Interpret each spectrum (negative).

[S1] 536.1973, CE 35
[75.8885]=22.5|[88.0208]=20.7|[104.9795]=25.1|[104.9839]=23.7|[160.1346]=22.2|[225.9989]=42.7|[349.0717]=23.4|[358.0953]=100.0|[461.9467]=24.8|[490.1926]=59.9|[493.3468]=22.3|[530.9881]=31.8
Precursor loses CH2O2 to 490.1926. Candidate ion formulas, none certain: C26H34NO9S- 0.09. RT 90 s.

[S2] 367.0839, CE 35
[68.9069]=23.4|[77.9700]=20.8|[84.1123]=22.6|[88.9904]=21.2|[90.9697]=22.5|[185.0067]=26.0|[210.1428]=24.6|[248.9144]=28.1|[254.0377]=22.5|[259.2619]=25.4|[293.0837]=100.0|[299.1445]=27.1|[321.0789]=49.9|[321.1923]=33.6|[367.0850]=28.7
Precursor loses CH2O2 to 321.0789, C2H2O3 to 293.0837. RT 106 s.

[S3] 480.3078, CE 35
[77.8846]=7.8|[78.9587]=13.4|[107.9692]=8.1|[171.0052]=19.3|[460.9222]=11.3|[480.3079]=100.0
C23H47NO7P-; most likely C23H48NO7P as [M-H]-. No structure assigned. A better scan would help confirm this. Estimated probability 0.92. RT 135 s.
Possible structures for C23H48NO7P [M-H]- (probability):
- 0.30 CCCCCCCCCCCCCCCC(=O)OCC(O)COP(=O)(O)OCCN(C)C
- 0.70 not listed
Assigned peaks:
- 78.9587 O3P-
- 171.0052 C3H8O6P-
- 480.3079 precursor

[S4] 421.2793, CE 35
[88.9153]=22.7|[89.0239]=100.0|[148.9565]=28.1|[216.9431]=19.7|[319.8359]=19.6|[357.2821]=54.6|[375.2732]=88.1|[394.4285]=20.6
Precursor loses CH2O2 to 375.2732. Candidate ion formulas, none certain: C25H41O3S- 0.11. RT 137 s.

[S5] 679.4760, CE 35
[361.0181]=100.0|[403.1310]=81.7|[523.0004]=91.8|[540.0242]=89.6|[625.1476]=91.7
Ion formula C39H67O9-; adduct and structure open. A better scan would help confirm this. Much of the strong signal is not assigned to this ion. RT 180 s.

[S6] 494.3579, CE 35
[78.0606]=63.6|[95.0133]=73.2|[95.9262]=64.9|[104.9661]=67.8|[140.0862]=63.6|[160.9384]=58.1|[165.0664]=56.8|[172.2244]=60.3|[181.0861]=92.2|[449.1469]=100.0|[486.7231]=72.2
Best ion formula, uncertain: C25H53NO6P-. This ion alone may not settle the call. Much of the strong signal is not assigned to this ion. RT 185 s.

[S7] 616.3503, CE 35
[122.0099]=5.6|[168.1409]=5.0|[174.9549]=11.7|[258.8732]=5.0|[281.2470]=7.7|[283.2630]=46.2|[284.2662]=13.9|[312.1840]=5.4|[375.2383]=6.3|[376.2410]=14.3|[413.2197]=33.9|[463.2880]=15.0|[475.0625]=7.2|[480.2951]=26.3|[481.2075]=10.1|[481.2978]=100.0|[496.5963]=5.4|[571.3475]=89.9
Candidate ion formulas, none certain: C31H54NO9S- 0.19. RT 201 s.

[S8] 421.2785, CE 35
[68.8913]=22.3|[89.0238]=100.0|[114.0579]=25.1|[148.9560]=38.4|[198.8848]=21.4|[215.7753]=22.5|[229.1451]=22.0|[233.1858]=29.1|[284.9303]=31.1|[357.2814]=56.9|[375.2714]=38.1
Precursor loses CH2O2 to 375.2714. The spectrum may be mixed. RT 226 s.

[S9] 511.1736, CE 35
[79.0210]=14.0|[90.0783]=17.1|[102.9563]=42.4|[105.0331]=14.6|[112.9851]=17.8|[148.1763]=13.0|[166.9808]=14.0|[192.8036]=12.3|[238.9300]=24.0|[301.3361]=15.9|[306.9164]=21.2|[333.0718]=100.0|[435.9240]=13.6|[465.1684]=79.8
Precursor loses CH2O2 to 465.1684. Candidate ion formulas, none certain: C27H31N2O4S2- 0.11. RT 256 s.

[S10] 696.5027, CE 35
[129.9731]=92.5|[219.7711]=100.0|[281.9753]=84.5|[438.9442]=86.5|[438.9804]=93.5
Reads as inorganic or metal-containing ion. Estimated probability 0.65. RT 349 s.

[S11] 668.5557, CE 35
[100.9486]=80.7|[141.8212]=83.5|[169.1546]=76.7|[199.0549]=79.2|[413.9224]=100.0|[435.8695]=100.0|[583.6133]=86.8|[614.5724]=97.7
Reads as inorganic or metal-containing ion. Estimated probability 0.65. RT 354 s.

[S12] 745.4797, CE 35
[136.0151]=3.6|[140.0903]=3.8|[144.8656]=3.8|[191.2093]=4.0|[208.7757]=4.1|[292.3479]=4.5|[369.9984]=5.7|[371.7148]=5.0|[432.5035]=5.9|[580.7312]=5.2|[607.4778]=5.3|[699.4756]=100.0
Precursor loses CH2O2 to 699.4756. Candidate ion formulas, none certain: C45H65N2O7- 0.29; C38H69N2O12- 0.19; C38H70N2O10P- 0.14. RT 368 s.

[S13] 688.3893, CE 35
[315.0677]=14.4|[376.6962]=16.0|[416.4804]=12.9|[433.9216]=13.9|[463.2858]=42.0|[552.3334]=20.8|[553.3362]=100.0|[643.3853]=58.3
Candidate ion formulas, none certain: C34H58NO13- 0.18. RT 440 s.

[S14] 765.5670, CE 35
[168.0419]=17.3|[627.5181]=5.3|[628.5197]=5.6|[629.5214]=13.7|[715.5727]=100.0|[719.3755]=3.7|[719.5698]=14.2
A weak lead: SM 36:1;O2, C41H83N2O6P, [M+Cl]-. Estimated probability 0.63. RT 450 s.

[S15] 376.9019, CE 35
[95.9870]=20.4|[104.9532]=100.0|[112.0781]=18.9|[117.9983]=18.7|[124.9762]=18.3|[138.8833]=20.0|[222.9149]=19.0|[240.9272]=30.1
Reads as inorganic or metal-containing ion. Estimated probability 0.65. The spectrum may be mixed. RT 900 s.

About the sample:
Sample origin: Homo sapiens
Acquired on: Obitrap ID-X Tribrid
Run details: method: HILIC, negative ESI, metabolomics; decomposition stage: Fresh; time: 2-10 days (fresh, pre-placement); clinical group: deceased body donor; material: tibial bone
Dataset: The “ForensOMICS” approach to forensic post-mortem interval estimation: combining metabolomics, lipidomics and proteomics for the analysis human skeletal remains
